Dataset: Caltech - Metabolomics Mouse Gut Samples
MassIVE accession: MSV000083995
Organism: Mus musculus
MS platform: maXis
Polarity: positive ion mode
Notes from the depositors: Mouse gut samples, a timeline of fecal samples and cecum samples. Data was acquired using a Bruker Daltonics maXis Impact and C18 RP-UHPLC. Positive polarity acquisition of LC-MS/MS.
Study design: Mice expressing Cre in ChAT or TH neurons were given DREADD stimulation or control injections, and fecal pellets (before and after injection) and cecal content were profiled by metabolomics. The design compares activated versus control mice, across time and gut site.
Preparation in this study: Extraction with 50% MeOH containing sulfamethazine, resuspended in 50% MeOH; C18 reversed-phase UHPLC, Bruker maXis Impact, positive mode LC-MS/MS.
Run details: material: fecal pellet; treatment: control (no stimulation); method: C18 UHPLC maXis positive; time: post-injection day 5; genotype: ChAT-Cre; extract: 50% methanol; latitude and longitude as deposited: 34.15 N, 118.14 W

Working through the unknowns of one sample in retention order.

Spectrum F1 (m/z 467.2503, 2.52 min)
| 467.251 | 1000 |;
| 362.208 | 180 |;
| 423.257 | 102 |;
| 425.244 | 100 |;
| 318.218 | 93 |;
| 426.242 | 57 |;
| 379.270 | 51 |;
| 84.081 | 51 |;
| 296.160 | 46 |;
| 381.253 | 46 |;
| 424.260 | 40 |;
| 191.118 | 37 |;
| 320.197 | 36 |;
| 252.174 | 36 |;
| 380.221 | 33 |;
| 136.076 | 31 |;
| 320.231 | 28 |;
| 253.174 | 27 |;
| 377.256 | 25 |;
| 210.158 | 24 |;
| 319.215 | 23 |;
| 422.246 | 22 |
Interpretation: Tentative composition C22H35N4O7+. Confidence 0.58.
Ranked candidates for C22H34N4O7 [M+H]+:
  CC(=O)NC(CCCCN=c1ccn(CCCCC(NC(C)=O)C(=O)O)c(C)c1O)C(=O)O: 0.23
  none of these: 0.77
Annotated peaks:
  467.251 C22H35N4O7+ (precursor)
  426.242 C20H34N4O6+•
  423.257 C21H35N4O5+
  379.270 C20H35N4O3+
  362.208 C19H28N3O4+
  320.231 C18H30N3O2+
  296.160 C14H22N3O4+
  253.174 C10H25N2O5+
  252.174 C18H22N+
  210.158 C11H20N3O+
  191.118 C11H15N2O+
  136.076 C8H10NO+
  84.081 C5H10N+

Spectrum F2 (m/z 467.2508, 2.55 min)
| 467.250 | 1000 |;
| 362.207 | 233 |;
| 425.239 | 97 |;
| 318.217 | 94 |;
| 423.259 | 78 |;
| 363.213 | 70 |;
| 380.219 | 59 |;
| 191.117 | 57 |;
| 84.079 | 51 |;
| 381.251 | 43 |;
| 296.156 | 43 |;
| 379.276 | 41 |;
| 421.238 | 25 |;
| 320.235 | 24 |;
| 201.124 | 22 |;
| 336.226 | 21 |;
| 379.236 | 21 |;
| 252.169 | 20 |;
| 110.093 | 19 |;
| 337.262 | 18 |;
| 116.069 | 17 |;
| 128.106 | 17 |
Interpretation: Tentative composition C22H35N4O7+. Confidence 0.58.
Ranked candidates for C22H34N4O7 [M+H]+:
  CC(=O)NC(CCCCN=c1ccn(CCCCC(NC(C)=O)C(=O)O)c(C)c1O)C(=O)O: 0.23
  none of these: 0.77
Annotated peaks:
  467.250 C22H35N4O7+ (precursor)
  425.239 C20H33N4O6+
  423.259 C21H35N4O5+
  381.251 C21H35NO5+•
  362.207 C19H28N3O4+
  336.226 C18H30N3O3+
  320.235 C20H32O3+•
  318.217 C18H28N3O2+
  252.169 C13H22N3O2+
  191.117 C11H15N2O+
  128.106 C7H14NO+
  116.069 C5H10NO2+

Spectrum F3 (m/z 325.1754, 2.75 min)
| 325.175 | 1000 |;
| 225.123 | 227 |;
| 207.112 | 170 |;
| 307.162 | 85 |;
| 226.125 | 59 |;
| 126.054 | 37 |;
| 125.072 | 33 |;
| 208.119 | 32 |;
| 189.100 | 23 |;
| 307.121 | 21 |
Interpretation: Tentative composition C16H25N2O5+. This spectrum alone may not be enough to confirm it. Confidence 0.55.
Annotated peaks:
  325.175 C16H25N2O5+ (precursor)
  307.162 C16H23N2O4+
  225.123 C11H17N2O3+
  208.119 C11H16N2O2+•
  207.112 C11H15N2O2+
  189.100 C11H13N2O+
  126.054 C6H8NO2+

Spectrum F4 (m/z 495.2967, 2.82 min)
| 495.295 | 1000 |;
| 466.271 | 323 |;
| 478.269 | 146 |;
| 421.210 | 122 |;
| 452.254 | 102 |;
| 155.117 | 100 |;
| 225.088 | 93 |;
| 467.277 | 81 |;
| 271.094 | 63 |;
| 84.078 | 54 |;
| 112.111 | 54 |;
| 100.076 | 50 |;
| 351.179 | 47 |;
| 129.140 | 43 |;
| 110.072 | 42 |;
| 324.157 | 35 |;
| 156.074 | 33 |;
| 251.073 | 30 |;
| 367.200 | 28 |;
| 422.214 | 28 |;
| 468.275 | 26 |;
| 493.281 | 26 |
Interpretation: Likely formula C28H38N4O4 ([M+H]+, ion C28H39N4O4+). Confidence 0.90.
Ranked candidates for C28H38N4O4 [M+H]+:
  O=C1CC2NCCCNCCCCN(CCCN1)C(=O)CCc1ccc(O)c(c1)Oc1ccc2cc1 (in silico): 0.14
  O=C1CC2NCCCNCCCCN(CCCN1)C(=O)C(Cc1ccc(O)cc1)c1cc2ccc1O (in silico): 0.03
  none of these: 0.83
Annotated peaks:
  495.295 C28H39N4O4+ (precursor)
  478.269 C28H36N3O4+
  467.277 C27H37N3O4+•
  452.254 C26H34N3O4+
  421.210 C25H29N2O4+
  367.200 C22H27N2O3+
  351.179 C20H23N4O2+
  324.157 C20H22NO3+
  155.117 C8H15N2O+
  112.111 C7H14N+
  100.076 C5H10NO+

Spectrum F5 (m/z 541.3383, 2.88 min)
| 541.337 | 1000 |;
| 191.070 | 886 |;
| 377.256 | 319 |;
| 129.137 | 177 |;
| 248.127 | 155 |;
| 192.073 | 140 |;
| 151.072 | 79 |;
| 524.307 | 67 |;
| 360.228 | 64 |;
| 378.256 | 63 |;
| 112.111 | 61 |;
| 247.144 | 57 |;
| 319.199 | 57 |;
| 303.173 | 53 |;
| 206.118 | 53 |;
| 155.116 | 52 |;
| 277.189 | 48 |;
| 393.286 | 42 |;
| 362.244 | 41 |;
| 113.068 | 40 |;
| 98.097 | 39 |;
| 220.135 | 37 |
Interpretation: Likely formula C30H44N4O5 ([M+H]+, ion C30H45N4O5+). Confidence 0.88.
Annotated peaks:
  541.337 C30H45N4O5+ (precursor)
  524.307 C30H42N3O5+
  377.256 C25H33N2O+
  319.199 C18H27N2O3+
  303.173 C22H23O+
  277.189 C16H25N2O2+
  248.127 C14H18NO3+
  247.144 C14H19N2O2+
  191.070 C11H11O3+
  155.116 C8H15N2O+
  129.137 C7H17N2+
  112.111 C7H14N+
  98.097 C6H12N+

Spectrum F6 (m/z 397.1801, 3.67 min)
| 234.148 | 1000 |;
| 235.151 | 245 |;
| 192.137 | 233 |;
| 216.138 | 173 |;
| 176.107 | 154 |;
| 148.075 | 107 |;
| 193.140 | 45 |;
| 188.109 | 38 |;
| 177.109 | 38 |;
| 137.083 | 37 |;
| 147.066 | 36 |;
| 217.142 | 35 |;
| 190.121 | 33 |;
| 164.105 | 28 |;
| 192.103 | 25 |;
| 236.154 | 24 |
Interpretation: Tentative composition C19H29N2O5S+. Confidence 0.56.
Annotated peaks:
  234.148 C14H20NO2+
  216.138 C14H18NO+
  192.137 C12H18NO+
  176.107 C11H14NO+
  148.075 C9H10NO+

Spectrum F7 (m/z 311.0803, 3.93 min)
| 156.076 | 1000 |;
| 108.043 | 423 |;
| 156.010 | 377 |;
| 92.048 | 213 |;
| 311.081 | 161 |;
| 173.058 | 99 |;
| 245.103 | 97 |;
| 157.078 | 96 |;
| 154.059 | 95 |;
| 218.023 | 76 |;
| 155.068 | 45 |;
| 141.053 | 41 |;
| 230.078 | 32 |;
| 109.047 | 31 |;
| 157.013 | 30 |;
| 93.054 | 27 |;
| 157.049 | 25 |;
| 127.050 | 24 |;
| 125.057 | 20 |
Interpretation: Likely Sulfadimethoxine, COc1cc(NS(=O)(=O)c2ccc(N)cc2)nc(OC)n1 (C12H14N4O4S, [M+H]+). Class: Benzene and substituted derivatives. Confidence 0.79.
Ranked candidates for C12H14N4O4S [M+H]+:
  Sulfadimethoxine, COc1cc(NS(=O)(=O)c2ccc(N)cc2)nc(OC)n1: 0.79
  sulphamoprine, COc1cc(OC)nc(NS(=O)(=O)c2ccc(N)cc2)n1: 0.09
  Sulfadoxine, COc1ncnc(NS(=O)(=O)c2ccc(N)cc2)c1OC: 0.05
  none of these: 0.07
Annotated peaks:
  311.081 C12H15N4O4S+ (precursor)
  245.103 C12H13N4O2+
  218.023 C6H8N3O4S+ from *S(=O)(=O)Nc1cc(OC)nc(OC)n1
  156.076 C6H10N3O2+ from *Nc1cc(OC)nc(OC)n1
  156.010 C6H6NO2S+ from *S(=O)(=O)c1ccc(N)cc1
  108.043 C6H6NO+
  92.048 C6H6N+ from *c1ccc(N)cc1

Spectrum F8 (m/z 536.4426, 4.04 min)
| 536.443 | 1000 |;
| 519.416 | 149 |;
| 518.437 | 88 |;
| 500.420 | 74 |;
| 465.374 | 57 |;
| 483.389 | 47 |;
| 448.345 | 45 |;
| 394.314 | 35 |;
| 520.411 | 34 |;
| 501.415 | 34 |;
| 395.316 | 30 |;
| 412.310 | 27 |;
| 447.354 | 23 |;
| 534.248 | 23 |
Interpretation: Tentative composition C31H58N3O4+. Confidence 0.84.
Ranked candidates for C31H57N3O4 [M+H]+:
  CC(CCC(=O)NCCCNCCCCN)C1CCC2C3C(O)C(O)C4CC(O)CCC4(C)C3CCC12C (in silico): 0.11
  none of these: 0.89
Annotated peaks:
  536.443 C31H58N3O4+ (precursor)
  520.411 C30H54N3O4+
  519.416 C31H55N2O4+
  500.420 C31H54N3O2+
  483.389 C31H51N2O2+
  447.354 C27H47N2O3+
  395.316 C24H43O4+
  394.314 C23H42N2O3+•

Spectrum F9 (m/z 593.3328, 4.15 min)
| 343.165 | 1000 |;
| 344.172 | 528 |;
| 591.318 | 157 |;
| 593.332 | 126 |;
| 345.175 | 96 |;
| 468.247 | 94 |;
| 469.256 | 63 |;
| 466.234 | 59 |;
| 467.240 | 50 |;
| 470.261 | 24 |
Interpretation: Likely formula C33H44N4O6 ([M+H]+, ion C33H45N4O6+). Class: Tetrapyrroles and derivatives. Confidence 0.88.
Ranked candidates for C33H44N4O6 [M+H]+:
  CCC1=C(C)C(=O)NC1CC1=NC(=Cc2[nH]c(CC3NC(=O)C(CC)C3C)c(C)c2CCC(=O)O)C(CCC(=O)O)=C1C (in silico): 0.12
  CCC=C(C)C(Cc1[nH]c(C=C2N=C(CC3NC(=O)C(C)=C3CC)C(C)=C2CCC(=O)O)c(CCC(=O)O)c1C)NC=O: 0.04
  none of these: 0.84
Annotated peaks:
  593.332 C33H45N4O6+ (precursor)
  469.256 C28H37O6+
  467.240 C28H35O6+

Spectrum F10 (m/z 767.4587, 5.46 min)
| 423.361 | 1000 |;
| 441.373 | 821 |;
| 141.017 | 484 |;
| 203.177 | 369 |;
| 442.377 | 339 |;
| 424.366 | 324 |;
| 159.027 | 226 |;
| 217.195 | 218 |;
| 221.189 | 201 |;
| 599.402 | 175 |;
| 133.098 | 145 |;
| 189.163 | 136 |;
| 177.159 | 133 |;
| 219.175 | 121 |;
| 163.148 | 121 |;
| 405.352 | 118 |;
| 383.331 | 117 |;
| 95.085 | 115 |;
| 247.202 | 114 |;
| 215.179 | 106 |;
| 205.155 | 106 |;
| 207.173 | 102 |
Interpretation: Likely Soyasaponin IV, CC1(C)CC(O)C2(C)CCC3(C)C(=CCC4C5(C)CCC(OC6OC(C(=O)O)C(O)C(O)C6OC6OCC(O)C(O)C6O)C(C)(CO)C5CCC43C)C2C1 or a close isomer (C41H66O13, [M+H]+). Confidence 0.84.
Ranked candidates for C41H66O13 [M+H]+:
  Soyasaponin IV, CC1(C)CC(O)C2(C)CCC3(C)C(=CCC4C5(C)CCC(OC6OC(C(=O)O)C(O)C(O)C6OC6OCC(O)C(O)C6O)C(C)(CO)C5CCC43C)C2C1: 0.31
  CC1(C)CC(O)C2(C)CCC3(C)C(=CCC4C5(C)CCC(OC6OC(C(=O)O)C(O)C(O)C6OC6OC(CO)C(O)C6O)C(C)(CO)C5CCC43C)C2C1: 0.05
  none of these: 0.64
Annotated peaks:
  599.402 C40H55O4+
  441.373 C30H49O2+
  423.361 C30H47O+
  405.352 C30H45+
  383.331 C27H43O+
  221.189 C15H25O+
  217.195 C16H25+
  215.179 C16H23+
  207.173 C14H23O+
  203.177 C15H23+
  189.163 C14H21+
  163.148 C12H19+
  159.027 C6H7O5+
  141.017 C6H5O4+
  95.085 C7H11+

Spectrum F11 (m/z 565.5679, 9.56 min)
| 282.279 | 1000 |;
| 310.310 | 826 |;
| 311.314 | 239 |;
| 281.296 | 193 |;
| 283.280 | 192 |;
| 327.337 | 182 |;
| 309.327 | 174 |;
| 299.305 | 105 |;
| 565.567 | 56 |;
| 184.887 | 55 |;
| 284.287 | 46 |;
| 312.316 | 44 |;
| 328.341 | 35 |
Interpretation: Likely N-[2-(hexadecanoylamino)ethyl]octadecanamide, CCCCCCCCCCCCCCCCCC(=O)NCCNC(=O)CCCCCCCCCCCCCCC or a close isomer (C36H72N2O2, [M+H]+). Class: Fatty Acyls. Confidence 0.73.
Ranked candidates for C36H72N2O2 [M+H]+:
  N-[2-(hexadecanoylamino)ethyl]octadecanamide, CCCCCCCCCCCCCCCCCC(=O)NCCNC(=O)CCCCCCCCCCCCCCC: 0.73
  none of these: 0.27
Annotated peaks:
  565.567 C36H73N2O2+ (precursor)
  327.337 C20H43N2O+
  310.310 C20H40NO+
  299.305 C18H39N2O+
  282.279 C18H36NO+

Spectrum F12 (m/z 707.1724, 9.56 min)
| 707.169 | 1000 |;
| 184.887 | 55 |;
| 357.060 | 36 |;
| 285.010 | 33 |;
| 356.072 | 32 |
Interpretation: Likely siloxane background ion. This scan alone may not settle the call. Confidence 0.93.

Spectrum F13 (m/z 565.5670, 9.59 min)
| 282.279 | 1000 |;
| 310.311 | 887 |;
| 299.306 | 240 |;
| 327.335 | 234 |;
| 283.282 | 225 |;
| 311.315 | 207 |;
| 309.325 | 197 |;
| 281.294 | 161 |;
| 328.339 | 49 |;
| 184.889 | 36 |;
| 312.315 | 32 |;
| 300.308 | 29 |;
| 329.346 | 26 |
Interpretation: Likely N-[2-(hexadecanoylamino)ethyl]octadecanamide, CCCCCCCCCCCCCCCCCC(=O)NCCNC(=O)CCCCCCCCCCCCCCC or a close isomer (C36H72N2O2, [M+H]+). Class: Fatty Acyls. Confidence 0.73.
Ranked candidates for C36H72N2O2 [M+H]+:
  N-[2-(hexadecanoylamino)ethyl]octadecanamide, CCCCCCCCCCCCCCCCCC(=O)NCCNC(=O)CCCCCCCCCCCCCCC: 0.73
  none of these: 0.27
Annotated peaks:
  327.335 C20H43N2O+
  309.325 C20H41N2+
  299.306 C18H39N2O+
  282.279 C18H36NO+
  281.294 C18H37N2+

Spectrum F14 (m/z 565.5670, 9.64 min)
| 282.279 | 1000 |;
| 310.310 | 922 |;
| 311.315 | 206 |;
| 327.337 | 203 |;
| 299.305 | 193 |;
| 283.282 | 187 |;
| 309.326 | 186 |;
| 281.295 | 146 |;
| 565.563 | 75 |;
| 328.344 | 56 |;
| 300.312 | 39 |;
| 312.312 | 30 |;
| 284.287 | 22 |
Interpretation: Likely N-[2-(hexadecanoylamino)ethyl]octadecanamide, CCCCCCCCCCCCCCCCCC(=O)NCCNC(=O)CCCCCCCCCCCCCCC or a close isomer (C36H72N2O2, [M+H]+). Class: Fatty Acyls. Confidence 0.73.
Ranked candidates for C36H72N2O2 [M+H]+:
  N-[2-(hexadecanoylamino)ethyl]octadecanamide, CCCCCCCCCCCCCCCCCC(=O)NCCNC(=O)CCCCCCCCCCCCCCC: 0.73
  none of these: 0.27
Annotated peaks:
  565.563 C36H73N2O2+ (precursor)
  327.337 C20H43N2O+
  310.310 C20H40NO+
  309.326 C20H41N2+
  299.305 C18H39N2O+
  282.279 C18H36NO+
  281.295 C18H37N2+

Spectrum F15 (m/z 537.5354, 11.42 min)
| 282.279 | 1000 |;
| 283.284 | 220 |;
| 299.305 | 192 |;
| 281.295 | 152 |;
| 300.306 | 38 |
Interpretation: [M+H]+ of C34H68N2O2; a weak lead is N-[2-(hexadecanoylamino)ethyl]hexadecanamide, CCCCCCCCCCCCCCCC(=O)NCCNC(=O)CCCCCCCCCCCCCCC or something close to it. Confidence 0.68.
Ranked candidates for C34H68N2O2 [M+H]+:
  N-[2-(hexadecanoylamino)ethyl]hexadecanamide, CCCCCCCCCCCCCCCC(=O)NCCNC(=O)CCCCCCCCCCCCCCC: 0.68
  none of these: 0.32
Annotated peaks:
  299.305 C18H39N2O+
  282.279 C18H36NO+
  281.295 C18H37N2+

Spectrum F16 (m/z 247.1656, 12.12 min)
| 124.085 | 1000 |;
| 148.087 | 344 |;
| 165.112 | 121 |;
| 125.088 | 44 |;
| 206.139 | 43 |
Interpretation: Tentative composition C12H19N6+. Confidence 0.74.
Annotated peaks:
  206.139 C10H16N5+
  165.112 C8H13N4+
  148.087 C8H10N3+
  124.085 C6H10N3+

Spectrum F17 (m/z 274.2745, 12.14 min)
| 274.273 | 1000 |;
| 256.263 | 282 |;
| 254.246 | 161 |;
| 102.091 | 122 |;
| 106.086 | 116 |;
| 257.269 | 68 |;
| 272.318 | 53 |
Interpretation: [M+H]+ of C16H35NO2; a weak lead is Lauryldiethanolamine, CCCCCCCCCCCCN(CCO)CCO or something close to it. Confidence 0.66.
Ranked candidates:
  Lauryldiethanolamine, CCCCCCCCCCCCN(CCO)CCO as [M+H]+: 0.66
  Palmitic acid, CCCCCCCCCCCCCCCC(=O)O as [M+NH4]+: 0.03
  none of these: 0.31
Annotated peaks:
  274.273 C16H36NO2+ (precursor)
  256.263 C16H34NO+
  106.086 C4H12NO2+
  102.091 C5H12NO+
